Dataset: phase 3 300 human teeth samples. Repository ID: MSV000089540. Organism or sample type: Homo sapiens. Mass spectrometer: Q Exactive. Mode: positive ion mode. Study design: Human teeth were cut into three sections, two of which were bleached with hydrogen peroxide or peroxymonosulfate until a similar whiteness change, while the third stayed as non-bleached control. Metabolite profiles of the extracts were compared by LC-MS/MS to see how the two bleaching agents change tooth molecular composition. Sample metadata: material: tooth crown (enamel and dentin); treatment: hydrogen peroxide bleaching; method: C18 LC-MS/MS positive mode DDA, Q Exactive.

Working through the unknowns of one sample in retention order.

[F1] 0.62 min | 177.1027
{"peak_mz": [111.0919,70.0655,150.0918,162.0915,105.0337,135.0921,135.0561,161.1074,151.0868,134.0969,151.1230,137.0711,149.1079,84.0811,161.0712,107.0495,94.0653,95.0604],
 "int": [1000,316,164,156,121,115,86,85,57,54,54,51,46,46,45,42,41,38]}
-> Best ion formula, uncertain: C10H13N2O+.
Annotated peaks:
  m/z 70.0655 C4H8N+
  m/z 84.0811 C5H10N+
  m/z 94.0653 C6H8N+
  m/z 105.0337 C7H5O+
  m/z 107.0495 C7H7O+
  m/z 111.0919 C6H11N2+
  m/z 134.0969 C9H12N+
  m/z 135.0561 C7H7N2O+
  m/z 135.0921 C8H11N2+
  m/z 137.0711 C7H9N2O+
  m/z 149.1079 C9H13N2+
  m/z 150.0918 C9H12NO+
  m/z 151.0868 C8H11N2O+
  m/z 161.0712 C9H9N2O+

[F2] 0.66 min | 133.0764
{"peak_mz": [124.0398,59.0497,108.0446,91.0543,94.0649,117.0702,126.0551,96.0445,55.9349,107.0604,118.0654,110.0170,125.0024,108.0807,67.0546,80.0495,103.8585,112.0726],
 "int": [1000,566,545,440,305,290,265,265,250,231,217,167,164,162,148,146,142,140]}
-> Best ion formula, uncertain: C8H9N2+. A better scan would help confirm this. Much of the strong signal is not assigned to this ion.

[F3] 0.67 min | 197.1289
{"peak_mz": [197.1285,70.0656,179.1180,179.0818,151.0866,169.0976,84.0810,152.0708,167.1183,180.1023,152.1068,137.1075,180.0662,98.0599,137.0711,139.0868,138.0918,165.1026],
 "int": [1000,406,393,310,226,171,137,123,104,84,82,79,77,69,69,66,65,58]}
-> Likely formula C10H16N2O2 ([M+H]+, ion C10H17N2O2+).
Annotated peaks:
  m/z 70.0656 C4H8N+
  m/z 84.0810 C5H10N+
  m/z 98.0599 C5H8NO+
  m/z 137.0711 C7H9N2O+
  m/z 137.1075 C8H13N2+
  m/z 138.0918 C8H12NO+
  m/z 139.0868 C7H11N2O+
  m/z 151.0866 C8H11N2O+
  m/z 152.0708 C8H10NO2+
  m/z 152.1068 C9H14NO+
  m/z 165.1026 C9H13N2O+
  m/z 167.1183 C9H15N2O+
  m/z 169.0976 C8H13N2O2+
  m/z 179.1180 C10H15N2O+
  m/z 180.1023 C10H14NO2+
  m/z 197.1285 C10H17N2O2+ (precursor)

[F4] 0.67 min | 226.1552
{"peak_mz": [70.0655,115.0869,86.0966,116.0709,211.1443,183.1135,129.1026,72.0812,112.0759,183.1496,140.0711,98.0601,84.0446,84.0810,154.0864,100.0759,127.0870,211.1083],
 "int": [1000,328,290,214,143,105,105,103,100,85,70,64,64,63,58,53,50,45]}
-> Best ion formula, uncertain: C11H20N3O2+.
Annotated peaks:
  m/z 70.0655 C4H8N+
  m/z 72.0812 C4H10N+
  m/z 84.0446 C4H6NO+
  m/z 84.0810 C5H10N+
  m/z 86.0966 C5H12N+
  m/z 98.0601 C5H8NO+
  m/z 100.0759 C5H10NO+
  m/z 112.0759 C6H10NO+
  m/z 115.0869 C5H11N2O+
  m/z 116.0709 C5H10NO2+
  m/z 127.0870 C6H11N2O+
  m/z 129.1026 C6H13N2O+
  m/z 140.0711 C7H10NO2+
  m/z 154.0864 C8H12NO2+
  m/z 183.1135 C9H15N2O2+
  m/z 183.1496 C10H19N2O+

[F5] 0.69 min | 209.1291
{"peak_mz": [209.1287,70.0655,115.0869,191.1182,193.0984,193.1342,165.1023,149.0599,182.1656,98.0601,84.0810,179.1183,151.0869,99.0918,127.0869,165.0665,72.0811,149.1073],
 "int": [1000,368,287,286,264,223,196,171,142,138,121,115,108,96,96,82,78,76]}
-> Best ion formula, uncertain: C11H17N2O2+.
Annotated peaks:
  m/z 70.0655 C4H8N+
  m/z 72.0811 C4H10N+
  m/z 84.0810 C5H10N+
  m/z 98.0601 C5H8NO+
  m/z 99.0918 C5H11N2+
  m/z 115.0869 C5H11N2O+
  m/z 127.0869 C6H11N2O+
  m/z 149.0599 C9H9O2+
  m/z 149.1073 C9H13N2+
  m/z 151.0869 C8H11N2O+
  m/z 165.0665 C8H9N2O2+
  m/z 165.1023 C9H13N2O+
  m/z 179.1183 C10H15N2O+
  m/z 191.1182 C11H15N2O+
  m/z 193.0984 C10H13N2O2+
  m/z 209.1287 C11H17N2O2+ (precursor)

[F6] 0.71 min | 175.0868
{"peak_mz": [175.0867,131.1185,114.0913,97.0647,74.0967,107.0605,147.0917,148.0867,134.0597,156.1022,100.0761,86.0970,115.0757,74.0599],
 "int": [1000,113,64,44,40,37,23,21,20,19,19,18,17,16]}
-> Best ion formula, uncertain: C10H11N2O+. A better scan would help confirm this.

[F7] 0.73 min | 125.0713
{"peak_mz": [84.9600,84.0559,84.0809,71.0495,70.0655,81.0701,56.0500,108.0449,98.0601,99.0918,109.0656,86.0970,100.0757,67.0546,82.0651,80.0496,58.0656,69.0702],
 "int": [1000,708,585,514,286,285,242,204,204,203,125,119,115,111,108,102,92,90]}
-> Best ion formula, uncertain: C6H9N2O+. A better scan would help confirm this.

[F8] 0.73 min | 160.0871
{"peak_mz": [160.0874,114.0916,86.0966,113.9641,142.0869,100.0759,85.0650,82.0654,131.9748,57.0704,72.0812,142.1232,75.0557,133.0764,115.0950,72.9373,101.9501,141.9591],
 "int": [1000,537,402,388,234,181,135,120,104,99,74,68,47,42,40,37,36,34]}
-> Ion formula C9H10N3+; adduct and structure open. A better scan would help confirm this.

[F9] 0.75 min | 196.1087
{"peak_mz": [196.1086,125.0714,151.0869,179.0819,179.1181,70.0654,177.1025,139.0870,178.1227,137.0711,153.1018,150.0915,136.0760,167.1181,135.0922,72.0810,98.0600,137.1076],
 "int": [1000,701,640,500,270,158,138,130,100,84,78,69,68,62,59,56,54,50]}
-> Best ion formula, uncertain: C9H14N3O2+.
Annotated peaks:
  m/z 70.0654 C4H8N+
  m/z 72.0810 C4H10N+
  m/z 98.0600 C5H8NO+
  m/z 125.0714 C6H9N2O+
  m/z 135.0922 C8H11N2+
  m/z 136.0760 C8H10NO+
  m/z 137.0711 C7H9N2O+
  m/z 137.1076 C8H13N2+
  m/z 139.0870 C7H11N2O+
  m/z 151.0869 C8H11N2O+
  m/z 153.1018 C8H13N2O+
  m/z 179.0819 C9H11N2O2+
  m/z 196.1086 C9H14N3O2+ (precursor)

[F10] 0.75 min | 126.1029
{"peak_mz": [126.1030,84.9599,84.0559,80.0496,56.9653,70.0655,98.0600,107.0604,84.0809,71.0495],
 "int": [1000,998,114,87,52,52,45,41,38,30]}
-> Best ion formula, uncertain: C6H12N3+.

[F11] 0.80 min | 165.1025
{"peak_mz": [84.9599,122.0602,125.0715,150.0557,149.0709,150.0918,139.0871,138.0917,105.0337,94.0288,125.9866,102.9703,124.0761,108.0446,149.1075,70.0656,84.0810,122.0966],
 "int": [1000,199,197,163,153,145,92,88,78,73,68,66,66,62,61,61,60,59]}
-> Best ion formula, uncertain: C9H13N2O+. Much of the strong signal is not assigned to this ion.

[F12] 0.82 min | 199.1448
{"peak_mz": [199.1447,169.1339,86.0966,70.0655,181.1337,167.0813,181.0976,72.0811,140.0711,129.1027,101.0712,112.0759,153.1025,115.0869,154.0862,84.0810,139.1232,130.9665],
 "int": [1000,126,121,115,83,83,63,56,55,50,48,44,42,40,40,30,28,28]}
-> Likely formula C10H18N2O2 ([M+H]+, ion C10H19N2O2+).
Annotated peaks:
  m/z 70.0655 C4H8N+
  m/z 72.0811 C4H10N+
  m/z 84.0810 C5H10N+
  m/z 86.0966 C5H12N+
  m/z 101.0712 C4H9N2O+
  m/z 112.0759 C6H10NO+
  m/z 115.0869 C5H11N2O+
  m/z 129.1027 C6H13N2O+
  m/z 139.1232 C8H15N2+
  m/z 140.0711 C7H10NO2+
  m/z 153.1025 C8H13N2O+
  m/z 154.0862 C8H12NO2+
  m/z 169.1339 C9H17N2O+
  m/z 181.1337 C10H17N2O+
  m/z 199.1447 C10H19N2O2+ (precursor)

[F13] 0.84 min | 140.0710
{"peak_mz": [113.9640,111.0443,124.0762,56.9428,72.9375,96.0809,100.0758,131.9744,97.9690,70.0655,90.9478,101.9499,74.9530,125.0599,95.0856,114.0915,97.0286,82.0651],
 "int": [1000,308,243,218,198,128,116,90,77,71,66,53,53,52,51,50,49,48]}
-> Best ion formula, uncertain: C7H10NO2+. This ion alone may not settle the call. Much of the strong signal is not assigned to this ion.

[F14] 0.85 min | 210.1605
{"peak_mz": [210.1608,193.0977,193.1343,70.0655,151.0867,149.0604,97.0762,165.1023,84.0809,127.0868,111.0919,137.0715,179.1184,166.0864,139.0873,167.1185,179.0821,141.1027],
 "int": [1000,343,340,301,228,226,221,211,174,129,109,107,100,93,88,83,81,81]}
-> Best ion formula, uncertain: C11H20N3O+. A better scan would help confirm this.
Annotated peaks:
  m/z 70.0655 C4H8N+
  m/z 84.0809 C5H10N+
  m/z 97.0762 C5H9N2+
  m/z 111.0919 C6H11N2+
  m/z 127.0868 C6H11N2O+
  m/z 137.0715 C7H9N2O+
  m/z 139.0873 C7H11N2O+
  m/z 141.1027 C7H13N2O+
  m/z 151.0867 C8H11N2O+
  m/z 165.1023 C9H13N2O+
  m/z 167.1185 C9H15N2O+
  m/z 179.1184 C10H15N2O+
  m/z 193.1343 C11H17N2O+
  m/z 210.1608 C11H20N3O+ (precursor)

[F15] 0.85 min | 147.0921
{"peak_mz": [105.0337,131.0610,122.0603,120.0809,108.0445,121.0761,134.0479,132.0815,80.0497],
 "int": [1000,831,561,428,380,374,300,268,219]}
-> Best ion formula, uncertain: C9H11N2+. Much of the strong signal is not assigned to this ion.

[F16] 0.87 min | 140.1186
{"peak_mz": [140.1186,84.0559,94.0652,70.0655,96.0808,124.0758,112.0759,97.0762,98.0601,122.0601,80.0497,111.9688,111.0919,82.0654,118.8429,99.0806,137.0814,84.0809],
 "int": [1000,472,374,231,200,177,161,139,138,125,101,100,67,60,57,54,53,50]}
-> Likely formula C7H13N3 ([M+H]+, ion C7H14N3+).
Annotated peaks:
  m/z 70.0655 C4H8N+
  m/z 80.0497 C5H6N+
  m/z 82.0654 C5H8N+
  m/z 84.0559 C3H6N3+
  m/z 84.0809 C5H10N+
  m/z 94.0652 C6H8N+
  m/z 96.0808 C6H10N+
  m/z 97.0762 C5H9N2+
  m/z 111.0919 C6H11N2+
  m/z 140.1186 C7H14N3+ (precursor)

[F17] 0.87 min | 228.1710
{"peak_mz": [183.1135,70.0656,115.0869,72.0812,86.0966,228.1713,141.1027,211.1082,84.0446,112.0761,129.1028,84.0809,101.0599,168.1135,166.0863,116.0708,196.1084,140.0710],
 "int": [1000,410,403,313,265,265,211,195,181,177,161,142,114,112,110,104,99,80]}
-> Best ion formula, uncertain: C11H22N3O2+.
Annotated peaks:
  m/z 70.0656 C4H8N+
  m/z 72.0812 C4H10N+
  m/z 84.0446 C4H6NO+
  m/z 84.0809 C5H10N+
  m/z 86.0966 C5H12N+
  m/z 101.0599 C5H9O2+
  m/z 112.0761 C6H10NO+
  m/z 115.0869 C5H11N2O+
  m/z 116.0708 C5H10NO2+
  m/z 129.1028 C6H13N2O+
  m/z 140.0710 C7H10NO2+
  m/z 141.1027 C7H13N2O+
  m/z 168.1135 C8H14N3O+
  m/z 183.1135 C9H15N2O2+
  m/z 228.1713 C11H22N3O2+ (precursor)

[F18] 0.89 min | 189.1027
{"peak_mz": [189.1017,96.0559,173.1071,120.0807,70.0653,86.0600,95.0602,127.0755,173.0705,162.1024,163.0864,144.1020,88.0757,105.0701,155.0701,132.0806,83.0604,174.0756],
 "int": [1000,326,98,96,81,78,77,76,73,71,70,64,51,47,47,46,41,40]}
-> Ion formula C11H13N2O+; adduct and structure open. A better scan would help confirm this.

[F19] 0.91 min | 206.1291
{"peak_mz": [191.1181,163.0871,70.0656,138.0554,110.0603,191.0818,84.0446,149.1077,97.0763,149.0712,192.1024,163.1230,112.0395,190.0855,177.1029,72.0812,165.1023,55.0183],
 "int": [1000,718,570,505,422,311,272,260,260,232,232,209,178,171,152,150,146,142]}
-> Best ion formula, uncertain: C11H16N3O+. A better scan would help confirm this.
Annotated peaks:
  m/z 55.0183 C3H3O+
  m/z 70.0656 C4H8N+
  m/z 72.0812 C4H10N+
  m/z 84.0446 C4H6NO+
  m/z 97.0763 C5H9N2+
  m/z 110.0603 C6H8NO+
  m/z 149.0712 C8H9N2O+
  m/z 149.1077 C9H13N2+
  m/z 163.0871 C9H11N2O+
  m/z 163.1230 C10H15N2+
  m/z 165.1023 C9H13N2O+
  m/z 177.1029 C10H13N2O+

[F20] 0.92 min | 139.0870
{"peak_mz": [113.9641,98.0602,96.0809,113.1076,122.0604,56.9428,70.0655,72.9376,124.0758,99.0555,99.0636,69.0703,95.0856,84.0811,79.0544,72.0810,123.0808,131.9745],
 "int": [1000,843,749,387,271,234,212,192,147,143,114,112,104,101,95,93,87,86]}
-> Best ion formula, uncertain: C7H11N2O+.
Annotated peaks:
  m/z 69.0703 C5H9+
  m/z 70.0655 C4H8N+
  m/z 72.0810 C4H10N+
  m/z 79.0544 C6H7+
  m/z 84.0811 C5H10N+
  m/z 96.0809 C6H10N+
  m/z 98.0602 C5H8NO+
  m/z 99.0555 C4H7N2O+
  m/z 122.0604 C7H8NO+

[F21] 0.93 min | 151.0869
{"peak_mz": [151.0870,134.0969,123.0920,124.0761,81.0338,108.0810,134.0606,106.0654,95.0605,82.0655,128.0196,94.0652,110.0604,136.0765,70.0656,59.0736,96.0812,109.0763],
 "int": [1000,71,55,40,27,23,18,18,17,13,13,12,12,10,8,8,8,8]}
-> Ion formula C8H11N2O+; adduct and structure open. Possibly formed in the source.
Annotated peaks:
  m/z 70.0656 C4H8N+
  m/z 81.0338 C5H5O+
  m/z 82.0655 C5H8N+
  m/z 94.0652 C6H8N+
  m/z 95.0605 C5H7N2+
  m/z 96.0812 C6H10N+
  m/z 106.0654 C7H8N+
  m/z 108.0810 C7H10N+
  m/z 109.0763 C6H9N2+
  m/z 110.0604 C6H8NO+
  m/z 123.0920 C7H11N2+
  m/z 124.0761 C7H10NO+
  m/z 134.0606 C8H8NO+
  m/z 151.0870 C8H11N2O+ (precursor)

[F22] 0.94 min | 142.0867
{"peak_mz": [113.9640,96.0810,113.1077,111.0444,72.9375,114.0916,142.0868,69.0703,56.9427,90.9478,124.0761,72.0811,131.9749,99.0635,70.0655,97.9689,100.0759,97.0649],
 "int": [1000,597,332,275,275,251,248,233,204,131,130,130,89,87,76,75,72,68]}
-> Likely formula C7H11NO2 ([M+H]+, ion C7H12NO2+).

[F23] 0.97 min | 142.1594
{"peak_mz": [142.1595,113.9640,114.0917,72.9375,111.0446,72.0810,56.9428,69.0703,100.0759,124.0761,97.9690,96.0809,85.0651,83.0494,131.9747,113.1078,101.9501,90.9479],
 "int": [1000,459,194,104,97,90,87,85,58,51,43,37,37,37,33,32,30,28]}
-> Best ion formula, uncertain: C9H20N+. This spectrum alone may not be enough to confirm it.

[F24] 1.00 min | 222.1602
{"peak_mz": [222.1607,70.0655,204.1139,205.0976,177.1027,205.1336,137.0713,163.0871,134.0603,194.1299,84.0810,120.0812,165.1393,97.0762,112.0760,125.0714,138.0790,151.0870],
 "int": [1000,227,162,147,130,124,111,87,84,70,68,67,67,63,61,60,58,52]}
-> Best ion formula, uncertain: C12H20N3O+. A better scan would help confirm this.
Annotated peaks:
  m/z 70.0655 C4H8N+
  m/z 84.0810 C5H10N+
  m/z 97.0762 C5H9N2+
  m/z 112.0760 C6H10NO+
  m/z 120.0812 C8H10N+
  m/z 125.0714 C6H9N2O+
  m/z 134.0603 C8H8NO+
  m/z 137.0713 C7H9N2O+
  m/z 138.0790 C7H10N2O+•
  m/z 151.0870 C8H11N2O+
  m/z 163.0871 C9H11N2O+
  m/z 165.1393 C10H17N2+
  m/z 177.1027 C10H13N2O+
  m/z 194.1299 C10H16N3O+
  m/z 205.1336 C12H17N2O+
  m/z 222.1607 C12H20N3O+ (precursor)

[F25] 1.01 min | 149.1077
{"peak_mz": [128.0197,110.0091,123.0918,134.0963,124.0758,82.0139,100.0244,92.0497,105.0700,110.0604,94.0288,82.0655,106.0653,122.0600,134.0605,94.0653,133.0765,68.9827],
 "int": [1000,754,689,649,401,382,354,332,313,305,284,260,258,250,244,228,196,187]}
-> Ion formula C9H13N2+; adduct and structure open. A better scan would help confirm this. Much of the strong signal is not assigned to this ion.
